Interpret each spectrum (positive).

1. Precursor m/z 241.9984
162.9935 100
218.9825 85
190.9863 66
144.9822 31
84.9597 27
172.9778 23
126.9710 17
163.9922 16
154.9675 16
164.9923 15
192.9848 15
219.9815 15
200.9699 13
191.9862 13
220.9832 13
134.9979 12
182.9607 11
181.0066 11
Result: Likely inorganic or metal-containing ion. Estimated probability 0.80. Eluted at 0.2 min.

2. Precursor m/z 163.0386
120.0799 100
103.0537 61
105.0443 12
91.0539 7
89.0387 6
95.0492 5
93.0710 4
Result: Low-mass fragments fit 105.0443 C6H5N2+, 103.0537 C8H7+, 91.0539 C7H7+, 89.0387 C7H5+. No formula scored well. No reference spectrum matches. Eluted at 0.6 min.

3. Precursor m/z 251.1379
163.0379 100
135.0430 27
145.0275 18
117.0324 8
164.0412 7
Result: [M+H]+ of C13H18N2O3, probably Caffeoyl putrescin, NCCCCNC(=O)C=Cc1ccc(O)c(O)c1. Estimated probability 0.88. Eluted at 0.7 min.
Peak assignments: 117.0324 C8H5O+; 135.0430 C8H7O2+ from *C=Cc1ccc(O)c(O)c1; 163.0379 C9H7O3+ caffeoyl acylium
Chance of each structure for C13H18N2O3 [M+H]+: Caffeoyl putrescin, NCCCCNC(=O)C=Cc1ccc(O)c(O)c1 (0.88); something else (0.12)

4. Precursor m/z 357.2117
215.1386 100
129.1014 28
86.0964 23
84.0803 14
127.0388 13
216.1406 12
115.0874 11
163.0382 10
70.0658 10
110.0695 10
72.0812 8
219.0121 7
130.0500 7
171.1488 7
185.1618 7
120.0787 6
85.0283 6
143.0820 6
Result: [M+H]+ of C16H28N4O5; a weak lead is CC(N)C(=O)NC(C)C(=O)N1CCCC1C(=O)NC(C(=O)O)C(C)C or something close to it. Estimated probability 0.63. Eluted at 0.7 min.
Peak assignments: 70.0658 C4H8N+; 72.0812 C4H10N+; 84.0803 C5H10N+; 85.0283 C4H5O2+; 86.0964 C5H12N+; 127.0388 C6H7O3+; 129.1014 C6H13N2O+; 130.0500 C5H8NO3+; 163.0382 C9H7O3+; 171.1488 C9H19N2O+; 215.1386 C10H19N2O3+
Chance of each structure for C16H28N4O5 [M+H]+: CC(N)C(=O)NC(C)C(=O)N1CCCC1C(=O)NC(C(=O)O)C(C)C (0.63); something else (0.37)

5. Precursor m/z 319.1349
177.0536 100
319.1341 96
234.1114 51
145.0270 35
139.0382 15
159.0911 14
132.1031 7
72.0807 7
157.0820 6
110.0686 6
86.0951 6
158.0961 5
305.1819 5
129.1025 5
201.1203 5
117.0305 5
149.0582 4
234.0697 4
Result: Low-mass fragments fit 86.0951 C5H12N+, 72.0807 C4H10N+. No formula scored well. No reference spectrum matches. Eluted at 0.8 min.

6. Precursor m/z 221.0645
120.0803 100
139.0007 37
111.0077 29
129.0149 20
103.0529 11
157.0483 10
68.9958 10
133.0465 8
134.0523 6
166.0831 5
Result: No formula scored well. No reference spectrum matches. Eluted at 0.9 min.

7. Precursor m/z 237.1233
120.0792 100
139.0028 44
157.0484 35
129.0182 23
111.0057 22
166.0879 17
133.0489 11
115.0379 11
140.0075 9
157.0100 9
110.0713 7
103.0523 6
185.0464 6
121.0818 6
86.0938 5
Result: C12H17N2O3+; most likely C12H16N2O3 as [M+H]+. No structure assigned. Some main peaks are unassigned, so the spectrum may be mixed. Eluted at 0.9 min.

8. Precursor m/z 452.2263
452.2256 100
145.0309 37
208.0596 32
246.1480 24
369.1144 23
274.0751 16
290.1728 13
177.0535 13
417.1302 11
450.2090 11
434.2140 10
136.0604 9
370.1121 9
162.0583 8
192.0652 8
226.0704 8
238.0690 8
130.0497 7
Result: Tentative composition C23H34NO8+. A better scan would help confirm this. Estimated probability 0.75. Eluted at 1.0 min.
Peak assignments: 130.0497 C5H8NO3+; 136.0604 C4H10NO4+; 177.0535 C10H9O3+; 192.0652 C10H10NO3+; 208.0596 C10H10NO4+; 226.0704 C10H12NO5+; 238.0690 C11H12NO5+; 246.1480 C15H20NO2+; 290.1728 C17H24NO3+; 434.2140 C23H32NO7+; 452.2256 C23H34NO8+ (precursor)

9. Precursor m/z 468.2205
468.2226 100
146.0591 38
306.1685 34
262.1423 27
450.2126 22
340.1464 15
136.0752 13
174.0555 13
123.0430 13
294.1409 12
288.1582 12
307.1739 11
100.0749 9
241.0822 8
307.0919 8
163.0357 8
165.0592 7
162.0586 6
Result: Tentative composition C23H34NO9+. A better scan would help confirm this. Estimated probability 0.73. Eluted at 1.2 min.
Peak assignments: 100.0749 C5H10NO+; 123.0430 C7H7O2+; 136.0752 C8H10NO+; 146.0591 C9H8NO+; 262.1423 C15H20NO3+; 288.1582 C17H22NO3+; 306.1685 C17H24NO4+; 450.2126 C23H32NO8+; 468.2226 C23H34NO9+ (precursor)

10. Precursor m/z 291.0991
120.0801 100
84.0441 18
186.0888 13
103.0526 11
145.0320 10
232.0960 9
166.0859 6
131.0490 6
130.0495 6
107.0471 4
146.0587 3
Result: Low-mass fragments fit 130.0495 C5H8NO3+, 120.0801 C8H10N+, 84.0441 C4H6NO+. No formula scored well. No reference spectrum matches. Eluted at 1.3 min.

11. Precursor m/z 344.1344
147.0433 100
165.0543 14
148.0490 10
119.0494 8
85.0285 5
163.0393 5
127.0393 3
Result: [M+NH4]+ of C15H18O8; a weak lead is Coumaroyl Hexoside, O=C(C=Cc1ccc(O)cc1)OC1OC(CO)C(O)C(O)C1O or something close to it. Estimated probability 0.57. Eluted at 1.7 min.
Peak assignments: 85.0285 C4H5O2+; 119.0494 C8H7O+; 147.0433 C9H7O2+; 165.0543 C9H9O3+
Chance of each structure for C15H18O8 [M+NH4]+: Coumaroyl Hexoside, O=C(C=Cc1ccc(O)cc1)OC1OC(CO)C(O)C(O)C1O (0.57); O=C(C=Cc1ccccc1O)OC1OC(CO)C(O)C(O)C1O (0.05); O=C(C=Cc1ccc(O)cc1)OCC1OC(O)C(O)C(O)C1O (0.04); O=C(O)C=Cc1ccc(OC2OC(CO)C(O)C(O)C2O)cc1 (0.04); something else (0.30)

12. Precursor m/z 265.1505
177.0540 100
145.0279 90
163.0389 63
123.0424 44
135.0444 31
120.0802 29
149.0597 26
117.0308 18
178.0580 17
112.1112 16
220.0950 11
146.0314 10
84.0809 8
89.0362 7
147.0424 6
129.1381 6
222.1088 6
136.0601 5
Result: Low-mass fragments fit 129.1381 C7H17N2+, 112.1112 C7H14N+, 84.0809 C5H10N+. No formula scored well. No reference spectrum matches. Eluted at 1.7 min.

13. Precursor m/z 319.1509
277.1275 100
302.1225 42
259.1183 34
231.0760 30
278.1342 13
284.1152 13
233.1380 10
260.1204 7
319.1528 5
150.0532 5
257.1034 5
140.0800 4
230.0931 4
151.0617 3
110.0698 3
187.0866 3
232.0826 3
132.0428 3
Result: Tentative composition C14H19N6O3+. Estimated probability 0.77. Eluted at 2.0 min.
Peak assignments: 150.0532 C8H8NO2+; 231.0760 C12H11N2O3+; 233.1380 C12H17N4O+; 257.1034 C13H13N4O2+; 259.1183 C13H15N4O2+; 277.1275 C13H17N4O3+; 278.1342 C13H18N4O3+•; 302.1225 C14H16N5O3+; 319.1528 C14H19N6O3+ (precursor)

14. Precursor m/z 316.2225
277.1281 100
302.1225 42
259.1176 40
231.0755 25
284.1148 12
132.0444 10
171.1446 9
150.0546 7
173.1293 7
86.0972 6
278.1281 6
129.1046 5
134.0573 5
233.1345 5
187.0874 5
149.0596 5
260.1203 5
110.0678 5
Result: Composition C15H30N3O4+; not identified further. A better scan would help confirm this. Some main peaks are unassigned, so the spectrum may be mixed. Eluted at 2.1 min.

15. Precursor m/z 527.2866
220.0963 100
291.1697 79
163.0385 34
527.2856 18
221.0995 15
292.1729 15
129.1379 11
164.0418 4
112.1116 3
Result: Tentatively O=C(C=Cc1ccc(O)c(O)c1)NCCCNCCCCNCCCNC(=O)C=Cc1ccc(O)c(O)c1 (C28H38N4O6, [M+H]+). Class: Cinnamic acids and derivatives. Estimated probability 0.54. Eluted at 3.0 min.
Peak assignments: 129.1379 C7H17N2+; 163.0385 C9H7O3+; 220.0963 C12H14NO3+; 291.1697 C16H23N2O3+; 527.2856 C28H39N4O6+ (precursor)
Chance of each structure for C28H38N4O6 [M+H]+: O=C(C=Cc1ccc(O)c(O)c1)NCCCNCCCCNCCCNC(=O)C=Cc1ccc(O)c(O)c1 (0.54); NCCCNCCCCN(CCCNC(=O)C=Cc1ccc(O)c(O)c1)C(=O)C=Cc1ccc(O)c(O)c1 (0.04); NCCCN(CCCCN(CCCN)C(=O)C=Cc1ccc(O)c(O)c1)C(=O)C=Cc1ccc(O)c(O)c1 (0.04); something else (0.38)

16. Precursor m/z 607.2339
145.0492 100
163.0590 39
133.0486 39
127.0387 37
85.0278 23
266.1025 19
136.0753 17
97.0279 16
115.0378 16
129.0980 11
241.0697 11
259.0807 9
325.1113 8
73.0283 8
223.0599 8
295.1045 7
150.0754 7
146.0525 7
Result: C25H39N2O15+; most likely C25H35NO15 as [M+NH4]+. No structure assigned. Class: Organooxygen compounds. Estimated probability 0.84. Eluted at 3.1 min.
Peak assignments: 73.0283 C3H5O2+; 85.0278 C4H5O2+; 97.0279 C5H5O2+; 115.0378 C5H7O3+; 127.0387 C6H7O3+; 133.0486 C5H9O4+; 136.0753 C8H10NO+; 145.0492 C6H9O4+; 150.0754 C5H12NO4+; 163.0590 C6H11O5+; 223.0599 C11H11O5+; 241.0697 C11H13O6+; 259.0807 C11H15O7+; 266.1025 C13H16NO5+; 295.1045 C17H15N2O3+; 325.1113 C12H21O10+

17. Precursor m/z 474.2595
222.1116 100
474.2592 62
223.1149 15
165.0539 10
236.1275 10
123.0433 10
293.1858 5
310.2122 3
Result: [M+H]+ of C25H35N3O6, probably Di-dihydrocaffeoyl spermidine, O=C(CCc1ccc(O)c(O)c1)NCCCCNCCCNC(=O)CCc1ccc(O)c(O)c1. Estimated probability 0.80. Eluted at 3.2 min.
Peak assignments: 123.0433 C7H7O2+ from *Cc1ccc(O)c(O)c1; 165.0539 C9H9O3+ from *C(=O)CCc1ccc(O)c(O)c1; 222.1116 C12H16NO3+ from *CCCNC(=O)CCc1ccc(O)c(O)c1; 236.1275 C13H18NO3+ from *CCCCNC(=O)CCc1ccc(O)c(O)c1; 293.1858 C16H25N2O3+; 474.2592 C25H36N3O6+ (precursor)
Chance of each structure for C25H35N3O6 [M+H]+: Di-dihydrocaffeoyl spermidine, O=C(CCc1ccc(O)c(O)c1)NCCCCNCCCNC(=O)CCc1ccc(O)c(O)c1 (0.80); NCCCCN(CCCNC(=O)CCc1ccc(O)c(O)c1)C(=O)CCc1ccc(O)c(O)c1 (0.06); NCCCNCCCCN(C(=O)CCc1ccc(O)c(O)c1)C(=O)CCc1ccc(O)c(O)c1 (0.03); NCCCN(CCCCNC(=O)CCc1ccc(O)c(O)c1)C(=O)CCc1ccc(O)c(O)c1 (0.03); something else (0.08)

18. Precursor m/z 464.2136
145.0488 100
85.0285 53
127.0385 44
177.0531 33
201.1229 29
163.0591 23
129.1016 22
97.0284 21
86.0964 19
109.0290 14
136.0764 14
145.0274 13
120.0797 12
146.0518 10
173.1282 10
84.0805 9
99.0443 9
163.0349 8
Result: [M+NH4]+ of C20H30O11; a weak lead is OCC1OC(OCC2OC(OCCc3ccccc3)C(O)C(O)C2O)C(O)C(O)C1O or something close to it. A better scan would help confirm this. Estimated probability 0.51. Eluted at 3.2 min.
Peak assignments: 85.0285 C4H5O2+; 97.0284 C5H5O2+; 99.0443 C5H7O2+; 127.0385 C6H7O3+; 145.0274 C9H5O2+; 145.0488 C6H9O4+; 163.0591 C6H11O5+; 177.0531 C10H9O3+
Chance of each structure for C20H30O11 [M+NH4]+: OCC1OC(OCC2OC(OCCc3ccccc3)C(O)C(O)C2O)C(O)C(O)C1O (0.21); Phenethyl sophoroside, OCC1OC(OC2C(OCCc3ccccc3)OC(CO)C(O)C2O)C(O)C(O)C1O (0.04); something else (0.75)

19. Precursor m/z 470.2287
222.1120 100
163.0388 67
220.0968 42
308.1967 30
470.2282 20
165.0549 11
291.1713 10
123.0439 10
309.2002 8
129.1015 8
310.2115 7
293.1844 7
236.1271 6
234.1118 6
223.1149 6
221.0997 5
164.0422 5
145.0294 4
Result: C25H32N3O6+; most likely C25H31N3O6 as [M+H]+. No structure assigned. A better scan would help confirm this. Estimated probability 0.86. Eluted at 3.2 min.
Peak assignments: 123.0439 C7H7O2+; 129.1015 C6H13N2O+; 163.0388 C9H7O3+; 165.0549 C9H9O3+; 220.0968 C12H14NO3+; 222.1120 C12H16NO3+; 234.1118 C13H16NO3+; 236.1271 C13H18NO3+; 293.1844 C16H25N2O3+; 470.2282 C25H32N3O6+ (precursor)

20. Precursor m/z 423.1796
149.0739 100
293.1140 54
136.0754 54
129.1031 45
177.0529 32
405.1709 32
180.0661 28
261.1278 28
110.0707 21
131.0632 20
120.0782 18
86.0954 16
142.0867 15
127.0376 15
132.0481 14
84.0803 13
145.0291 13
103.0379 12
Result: C17H31N2O8S+; most likely C17H30N2O8S as [M+H]+. No structure assigned. A better scan would help confirm this. Estimated probability 0.89. Eluted at 3.2 min.
Peak assignments: 84.0803 C5H10N+; 86.0954 C5H12N+; 103.0379 C4H7O3+; 127.0376 C6H7O3+; 131.0632 C5H11N2S+; 132.0481 C5H10NOS+; 136.0754 C8H10NO+; 149.0739 C5H13N2OS+; 177.0529 C10H9O3+; 180.0661 C12H8N2+•; 261.1278 C16H21OS+; 293.1140 C11H21N2O5S+
Chance of each structure for C17H30N2O8S [M+H]+: CC(C)(CO)C(O)C(=O)NCCC(=O)NCCSC(=O)CC(O)CCC(=O)O (0.09); CC(O)(CC(=O)O)CC(=O)SCCNC(=O)CCNC(=O)C(O)C(C)(C)CO (in silico) (0.04); something else (0.87)

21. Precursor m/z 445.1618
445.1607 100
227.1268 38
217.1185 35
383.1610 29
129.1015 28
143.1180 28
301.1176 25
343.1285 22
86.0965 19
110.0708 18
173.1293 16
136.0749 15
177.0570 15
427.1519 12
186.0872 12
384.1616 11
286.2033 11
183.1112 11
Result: Tentative composition C17H30N2NaO8S+. This ion alone may not settle the call. Estimated probability 0.68. Eluted at 3.2 min.
Peak assignments: 86.0965 C5H12N+; 129.1015 C6H13N2O+; 136.0749 C8H10NO+; 143.1180 C7H15N2O+; 177.0570 C7H13O3S+; 183.1112 C9H15N2O2+; 186.0872 C10H13NNaO+; 227.1268 C12H19O4+; 383.1610 C16H28N2NaO5S+; 445.1607 C17H30N2NaO8S+ (precursor)

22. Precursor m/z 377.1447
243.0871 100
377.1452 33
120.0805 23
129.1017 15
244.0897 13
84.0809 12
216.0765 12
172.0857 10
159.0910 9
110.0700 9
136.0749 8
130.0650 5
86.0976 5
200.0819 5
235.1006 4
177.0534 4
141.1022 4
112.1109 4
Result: Tentatively Riboflavin, Cc1cc2nc3c(=O)[nH]c(=O)nc-3n(CC(O)C(O)C(O)CO)c2cc1C (C17H20N4O6, [M+H]+). A better scan would help confirm this. Estimated probability 0.57. Eluted at 3.3 min.
Peak assignments: 84.0809 C5H10N+; 110.0700 C5H8N3+; 120.0805 C8H10N+; 129.1017 C6H13N2O+; 130.0650 C9H8N+; 136.0749 C8H10NO+; 159.0910 C10H11N2+; 172.0857 C10H10N3+; 177.0534 C10H9O3+; 216.0765 C11H10N3O2+; 243.0871 C12H11N4O2+; 377.1452 C17H21N4O6+ (precursor)
Chance of each structure for C17H20N4O6 [M+H]+: Riboflavin, Cc1cc2nc3c(=O)[nH]c(=O)nc-3n(CC(O)C(O)C(O)CO)c2cc1C (0.57); Cc1cc2nc3[nH]c(=O)n(CC(O)C(O)C(O)CO)c(=O)c3nc2cc1C (0.08); Cc1cc2nc(-c3nnco3)c(=O)n(CC(O)C(O)C(O)CO)c2cc1C (0.07); Cc1cccc2c1nc1c(=O)n(C)c(=O)nc-1n2CC(O)C(O)C(O)CO (0.06); something else (0.22)

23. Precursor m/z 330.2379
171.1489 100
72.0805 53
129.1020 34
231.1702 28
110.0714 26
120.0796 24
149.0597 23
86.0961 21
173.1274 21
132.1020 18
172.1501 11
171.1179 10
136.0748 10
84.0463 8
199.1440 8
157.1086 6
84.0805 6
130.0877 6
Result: C16H32N3O4+; most likely C16H31N3O4 as [M+H]+. No structure assigned. A better scan would help confirm this. Estimated probability 0.74. Eluted at 3.3 min.
Peak assignments: 72.0805 C4H10N+; 84.0805 C5H10N+; 86.0961 C5H12N+; 110.0714 C5H8N3+; 120.0796 C8H10N+; 129.1020 C6H13N2O+; 132.1020 C6H14NO2+; 136.0748 C8H10NO+; 149.0597 C9H9O2+; 171.1489 C9H19N2O+; 173.1274 C8H17N2O2+; 199.1440 C10H19N2O2+; 231.1702 C11H23N2O3+
Chance of each structure for C16H31N3O4 [M+H]+: Val-Val-Ile, CCC(C)C(NC(=O)C(NC(=O)C(N)C(C)C)C(C)C)C(=O)O (0.15); Val-Val-Leu, CC(C)CC(NC(=O)C(NC(=O)C(N)C(C)C)C(C)C)C(=O)O (0.03); something else (0.82)

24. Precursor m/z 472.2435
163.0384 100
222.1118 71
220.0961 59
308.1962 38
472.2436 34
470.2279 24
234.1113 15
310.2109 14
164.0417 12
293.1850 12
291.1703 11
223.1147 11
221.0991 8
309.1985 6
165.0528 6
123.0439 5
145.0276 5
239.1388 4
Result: Tentatively O=C(C=Cc1ccc(O)c(O)c1)NCCCCNCCCNC(=O)CCc1ccc(O)c(O)c1 (C25H33N3O6, [M+H]+). Estimated probability 0.67. Eluted at 3.4 min.
Peak assignments: 123.0439 C7H7O2+; 145.0276 C9H5O2+; 163.0384 C9H7O3+; 165.0528 C9H9O3+; 220.0961 C12H14NO3+; 222.1118 C12H16NO3+; 234.1113 C13H16NO3+; 239.1388 C12H19N2O3+; 291.1703 C16H23N2O3+; 293.1850 C16H25N2O3+; 308.1962 C16H26N3O3+; 310.2109 C16H28N3O3+; 472.2436 C25H34N3O6+ (precursor)
Chance of each structure for C25H33N3O6 [M+H]+: O=C(C=Cc1ccc(O)c(O)c1)NCCCCNCCCNC(=O)CCc1ccc(O)c(O)c1 (0.67); something else (0.33)

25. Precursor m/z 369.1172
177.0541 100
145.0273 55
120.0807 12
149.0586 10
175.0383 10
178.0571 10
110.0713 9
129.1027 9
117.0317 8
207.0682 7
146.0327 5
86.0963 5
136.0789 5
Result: Low-mass fragments fit 129.1027 C6H13N2O+, 120.0807 C8H10N+. No formula scored well. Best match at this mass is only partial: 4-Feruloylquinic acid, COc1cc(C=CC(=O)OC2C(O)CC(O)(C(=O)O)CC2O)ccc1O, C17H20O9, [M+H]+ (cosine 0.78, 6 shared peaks). Eluted at 3.4 min.

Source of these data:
Source given for the study: food metagenome
Acquired on: maXis
Study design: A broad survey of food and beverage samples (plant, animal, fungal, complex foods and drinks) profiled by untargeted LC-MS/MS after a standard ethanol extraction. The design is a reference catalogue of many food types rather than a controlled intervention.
Run details: method: C18 reverse phase UHPLC, ESI positive, Bruker maXis impact HD; food category: food_source_plant; setting: solid material, frozen; extract: ethanol-water (19:1); material: Salsa_verde_or_salsa_green
Title: GFOP - Food - Beverage - Data set 1
